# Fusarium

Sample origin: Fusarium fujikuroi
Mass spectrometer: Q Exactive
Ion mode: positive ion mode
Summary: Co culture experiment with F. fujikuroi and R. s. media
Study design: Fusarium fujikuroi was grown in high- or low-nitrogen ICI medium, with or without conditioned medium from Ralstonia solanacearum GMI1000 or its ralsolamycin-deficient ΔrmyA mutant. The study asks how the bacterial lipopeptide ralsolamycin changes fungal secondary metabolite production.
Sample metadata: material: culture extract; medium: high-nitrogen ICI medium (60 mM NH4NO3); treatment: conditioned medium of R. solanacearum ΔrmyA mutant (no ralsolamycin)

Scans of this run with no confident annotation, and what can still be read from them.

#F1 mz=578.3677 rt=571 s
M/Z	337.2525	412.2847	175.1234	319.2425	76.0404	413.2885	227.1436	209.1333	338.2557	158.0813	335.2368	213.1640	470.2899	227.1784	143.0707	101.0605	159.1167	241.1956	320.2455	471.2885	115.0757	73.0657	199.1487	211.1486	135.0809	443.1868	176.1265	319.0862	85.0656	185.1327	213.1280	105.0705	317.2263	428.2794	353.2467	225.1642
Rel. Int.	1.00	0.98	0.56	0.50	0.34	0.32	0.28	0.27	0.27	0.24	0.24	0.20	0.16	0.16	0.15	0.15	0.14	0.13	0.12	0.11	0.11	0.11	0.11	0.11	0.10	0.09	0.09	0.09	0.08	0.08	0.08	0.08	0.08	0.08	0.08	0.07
assignment	C24H33O+	C26H38NO3+	-	-	C2H6NO2+	-	C16H19O+	C16H17+	-	C7H12NO3+	-	C16H21+	C25H42O8+•	-	-	C5H9O2+	C12H15+	C18H25+	-	-	C6H11O2+	C4H9O+	C15H19+	C16H19+	C9H11O+	-	-	-	C5H9O+	C14H17+	C15H17O+	C8H9+	C24H29+	C26H38NO4+	C24H33O2+	C17H21+
-> Likely formula C32H51NO8 ([M+H]+, ion C32H52NO8+).

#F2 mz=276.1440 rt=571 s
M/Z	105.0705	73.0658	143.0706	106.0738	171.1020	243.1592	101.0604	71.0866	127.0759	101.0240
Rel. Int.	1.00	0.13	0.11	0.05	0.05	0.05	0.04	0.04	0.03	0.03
assignment	C8H9+	C4H9O+	-	-	C9H15O3+	-	C5H9O2+	-	-	-
-> Likely formula C12H18O6 ([M+NH4]+, ion C12H22NO6+).

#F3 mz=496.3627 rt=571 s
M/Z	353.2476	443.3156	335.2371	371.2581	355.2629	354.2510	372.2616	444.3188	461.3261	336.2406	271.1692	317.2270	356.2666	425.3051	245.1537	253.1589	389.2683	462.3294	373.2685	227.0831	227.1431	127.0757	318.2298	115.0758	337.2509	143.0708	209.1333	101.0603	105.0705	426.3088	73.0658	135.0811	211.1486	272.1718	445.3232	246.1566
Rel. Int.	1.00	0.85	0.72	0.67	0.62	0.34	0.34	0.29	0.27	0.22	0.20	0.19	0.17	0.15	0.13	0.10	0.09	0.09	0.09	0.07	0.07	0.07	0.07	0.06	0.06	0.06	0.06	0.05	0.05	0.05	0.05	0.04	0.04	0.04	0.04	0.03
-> The ion is C28H50NO6+. Much of the strong signal is not assigned to this ion.

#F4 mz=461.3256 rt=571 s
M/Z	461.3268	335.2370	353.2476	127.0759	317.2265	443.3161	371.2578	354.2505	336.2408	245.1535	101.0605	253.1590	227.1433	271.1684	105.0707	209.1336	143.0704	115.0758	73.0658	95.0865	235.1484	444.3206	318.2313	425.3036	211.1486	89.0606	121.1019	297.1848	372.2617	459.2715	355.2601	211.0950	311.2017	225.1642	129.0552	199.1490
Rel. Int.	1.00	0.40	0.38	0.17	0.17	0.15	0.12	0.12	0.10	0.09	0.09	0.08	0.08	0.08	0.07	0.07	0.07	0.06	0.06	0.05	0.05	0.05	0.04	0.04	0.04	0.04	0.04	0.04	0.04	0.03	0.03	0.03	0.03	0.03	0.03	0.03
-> The ion is C28H45O5+.

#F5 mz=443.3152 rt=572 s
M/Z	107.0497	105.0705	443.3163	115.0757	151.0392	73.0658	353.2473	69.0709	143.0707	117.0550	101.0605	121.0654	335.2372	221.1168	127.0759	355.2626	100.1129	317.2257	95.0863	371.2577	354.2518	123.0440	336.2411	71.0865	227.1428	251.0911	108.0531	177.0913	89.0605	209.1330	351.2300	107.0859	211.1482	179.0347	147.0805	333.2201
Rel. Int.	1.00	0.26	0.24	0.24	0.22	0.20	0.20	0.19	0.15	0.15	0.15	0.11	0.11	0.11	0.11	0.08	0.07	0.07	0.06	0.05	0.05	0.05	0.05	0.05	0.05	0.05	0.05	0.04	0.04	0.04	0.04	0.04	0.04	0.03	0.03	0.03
assignment	C7H7O+	C8H9+	C28H43O4+ precursor	C6H11O2+	C8H7O3+	C4H9O+	C24H33O2+ (C4H10O2 lost)	C5H9+	-	C5H9O3+	C5H9O2+	C8H9O+	-	C13H17O3+	C7H11O2+	C24H35O2+ (C4H8O2 lost)	-	-	C7H11+	C24H35O3+ (C4H8O lost)	-	C7H7O2+	-	C5H11+	C16H19O+	-	-	C11H13O2+	-	C16H17+	-	-	-	-	-	-
-> Ion formula probably C28H43O4+.

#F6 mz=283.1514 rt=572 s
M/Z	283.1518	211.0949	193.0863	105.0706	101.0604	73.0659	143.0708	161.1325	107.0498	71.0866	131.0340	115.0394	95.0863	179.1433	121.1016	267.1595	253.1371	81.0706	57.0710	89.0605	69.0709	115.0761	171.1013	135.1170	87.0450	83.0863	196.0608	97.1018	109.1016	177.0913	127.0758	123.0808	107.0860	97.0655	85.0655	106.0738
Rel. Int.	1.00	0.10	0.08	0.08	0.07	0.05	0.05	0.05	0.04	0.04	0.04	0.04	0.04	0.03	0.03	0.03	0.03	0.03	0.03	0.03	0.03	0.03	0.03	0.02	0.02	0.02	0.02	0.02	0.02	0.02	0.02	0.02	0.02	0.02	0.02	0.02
assignment	C13H24NaO5+ precursor	C9H16NaO4+ (C4H8O lost)	-	C8H9+	C5H9O2+	C4H9O+	-	C12H17+	C7H7O+	C5H11+	C5H7O4+	C5H7O3+	C7H11+	C12H19O+	C9H13+	-	-	C6H9+	C4H9+	C4H9O2+	C5H9+	C6H11O2+	C9H15O3+	C10H15+	C4H7O2+	C6H11+	-	C7H13+	C8H13+	C11H13O2+	C7H11O2+	C8H11O+	C8H11+	C6H9O+	C5H9O+	-
-> Ion formula probably C13H24NaO5+.

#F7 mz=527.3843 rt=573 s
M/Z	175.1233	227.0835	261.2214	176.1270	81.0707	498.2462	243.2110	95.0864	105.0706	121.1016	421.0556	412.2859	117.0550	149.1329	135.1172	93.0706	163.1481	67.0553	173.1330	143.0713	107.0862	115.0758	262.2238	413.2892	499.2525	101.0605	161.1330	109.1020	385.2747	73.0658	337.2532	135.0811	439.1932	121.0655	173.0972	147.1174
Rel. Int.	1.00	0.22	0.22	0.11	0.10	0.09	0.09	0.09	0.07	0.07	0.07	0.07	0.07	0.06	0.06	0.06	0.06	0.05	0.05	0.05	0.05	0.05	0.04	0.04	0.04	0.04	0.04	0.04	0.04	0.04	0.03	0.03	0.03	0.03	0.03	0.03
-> Fragments with one fitting formula: 163.1481 C12H19+, 149.1329 C11H17+, 135.1172 C10H15+, 121.1016 C9H13+, 117.0550 C5H9O3+, 105.0706 C8H9+, 95.0864 C7H11+, 93.0706 C7H9+, 81.0707 C6H9+, 67.0553 C5H7+. Tentative formulas, best first: C32H51N2O4+ (score 0.28, explains 86%).

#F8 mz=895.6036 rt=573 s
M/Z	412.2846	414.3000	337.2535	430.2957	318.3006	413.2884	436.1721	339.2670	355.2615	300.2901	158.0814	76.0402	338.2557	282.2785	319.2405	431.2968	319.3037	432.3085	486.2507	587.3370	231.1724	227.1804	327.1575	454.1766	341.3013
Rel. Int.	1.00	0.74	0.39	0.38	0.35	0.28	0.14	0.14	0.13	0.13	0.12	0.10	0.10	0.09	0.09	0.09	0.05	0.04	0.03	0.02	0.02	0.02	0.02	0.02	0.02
assignment	C26H38NO3+	C26H40NO3+	C24H33O+	C26H40NO4+	C18H40NO3+	-	C32H22NO+	C19H35N2O3+	C19H35N2O4+	C18H38NO2+	C7H12NO3+	C2H6NO2+	-	C18H36NO+	C19H31N2O2+	-	-	-	-	-	-	-	-	-	-
-> Ion formula probably C52H83N2O10+.
